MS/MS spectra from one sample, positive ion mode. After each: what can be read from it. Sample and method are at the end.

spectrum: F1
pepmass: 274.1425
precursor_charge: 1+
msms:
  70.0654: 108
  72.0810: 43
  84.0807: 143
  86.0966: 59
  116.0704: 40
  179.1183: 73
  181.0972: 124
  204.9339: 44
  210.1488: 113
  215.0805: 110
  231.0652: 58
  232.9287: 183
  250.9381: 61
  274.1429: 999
Best ion formula, uncertain: C16H20NO3+. A better scan would help confirm this. Elutes at 1.5 min.

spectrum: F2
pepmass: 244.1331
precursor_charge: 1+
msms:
  69.0702: 18
  84.0808: 79  # C5H10N+
  86.0965: 248  # C5H12N+
  90.0549: 19
  95.0855: 28  # C7H11+
  129.1024: 28
  149.1072: 41
  180.1383: 565
  181.1415: 29
  198.1486: 35
  214.0865: 57  # C13H12NO2+ (loss of C2H6)
  226.1438: 30
  229.1098: 244  # C14H15NO2+•
  244.1330: 999  # C15H18NO2+ (precursor)
Best ion formula, uncertain: C15H18NO2+. (p = 0.86). Elutes at 1.5 min.

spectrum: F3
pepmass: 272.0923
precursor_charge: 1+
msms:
  69.0699: 35  # C5H9+
  70.0654: 104  # C4H8N+
  84.0808: 189  # C5H10N+
  84.9595: 45
  86.0963: 190  # C5H12N+
  90.0549: 332  # C3H8NO2+
  152.0322: 45  # C5H7NNaO3+
  186.0191: 161  # C5H9NNaO3S+ (loss of C5H10O)
  192.9109: 55
  210.9215: 39
  230.0421: 225
  231.0458: 62
  248.8978: 37
  272.0919: 999  # C10H19NNaO4S+ (precursor)
Best ion formula, uncertain: C10H19NNaO4S+. This spectrum alone may not be enough to confirm it. (p = 0.62). Elutes at 1.5 min.
Candidates for C10H19NO4S [M+Na]+, with the chance of each: N-acetylfelinine*, CC(=O)NC(CSC(C)(C)CCO)C(=O)O (0.19); something else (0.81)

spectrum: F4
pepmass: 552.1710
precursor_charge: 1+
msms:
  129.0546: 89  # C6H9O3+
  137.0234: 689  # C7H5O3+
  140.0683: 276
  163.0388: 324  # C9H7O3+
  190.0856: 68  # C11H12NO2+
  193.0708: 63  # C7H13O6+
  217.0720: 78
  233.0440: 296  # C12H9O5+
  255.0646: 460  # C15H11O4+
  283.0599: 999  # C16H11O5+
  301.0693: 282  # C16H13O6+
  325.0697: 665  # C18H13O6+
  343.0831: 102
  495.9487: 80
Likely formula C25H26O13 ([M+NH4]+, ion C25H30NO13+). (p = 0.83). Elutes at 1.6 min.

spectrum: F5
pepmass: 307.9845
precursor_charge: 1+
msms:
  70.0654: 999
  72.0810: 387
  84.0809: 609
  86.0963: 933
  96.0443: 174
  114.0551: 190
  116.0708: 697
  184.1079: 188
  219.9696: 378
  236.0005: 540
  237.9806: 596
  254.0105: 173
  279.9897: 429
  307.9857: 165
Probably not a sample metabolite as such: iron adduct ion, FeC11H10NO6+. A better scan would help confirm this. (p = 0.84). Elutes at 1.6 min.

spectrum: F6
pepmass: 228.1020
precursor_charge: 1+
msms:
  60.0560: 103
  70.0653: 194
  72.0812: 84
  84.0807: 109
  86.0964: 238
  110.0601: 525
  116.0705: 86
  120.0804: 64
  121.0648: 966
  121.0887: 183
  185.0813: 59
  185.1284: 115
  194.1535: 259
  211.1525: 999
Low-mass fragments fit 121.0648 C8H9O+, 120.0804 C8H10N+, 110.0601 C6H8NO+, 86.0964 C5H12N+, 72.0812 C4H10N+, 70.0653 C4H8N+. Possible markers: 86.0964 (leucine or isoleucine immonium), 70.0653 (proline immonium). Elutes at 1.6 min.

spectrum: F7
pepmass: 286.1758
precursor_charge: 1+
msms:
  70.0655: 380  # C4H8N+
  86.0964: 223  # C5H12N+
  116.0705: 470  # C5H10NO2+
  150.0913: 382  # C9H12NO+
  154.1225: 213  # C9H16NO+
  209.1285: 511  # C11H17N2O2+ (loss of C2H7NO2)
  234.1129: 620
  238.0389: 197
  250.1550: 520  # C13H20N3O2+ (loss of 2 H2O)
  252.1225: 955
  256.0486: 215
  264.0175: 641
  269.1490: 512  # C13H21N2O4+ (loss of NH3)
  282.0277: 999
Best ion formula, uncertain: C13H24N3O4+. This spectrum alone may not be enough to confirm it. (p = 0.74). Elutes at 1.6 min.

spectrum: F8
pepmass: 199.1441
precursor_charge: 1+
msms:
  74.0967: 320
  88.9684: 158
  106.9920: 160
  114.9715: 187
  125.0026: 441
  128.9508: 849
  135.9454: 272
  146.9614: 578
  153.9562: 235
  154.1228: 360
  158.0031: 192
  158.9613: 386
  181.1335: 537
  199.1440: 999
Reads as inorganic or metal-containing ion. (p = 0.80). Elutes at 1.6 min.

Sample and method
Organism: Homo sapiens
Instrument: Q Exactive
Run details: treatment: stored dry (no buffer); method: C18 RP UHPLC positive, Q Exactive; material: stool
Data set: Neurogerm Core buffer-stored samples.
Keywords: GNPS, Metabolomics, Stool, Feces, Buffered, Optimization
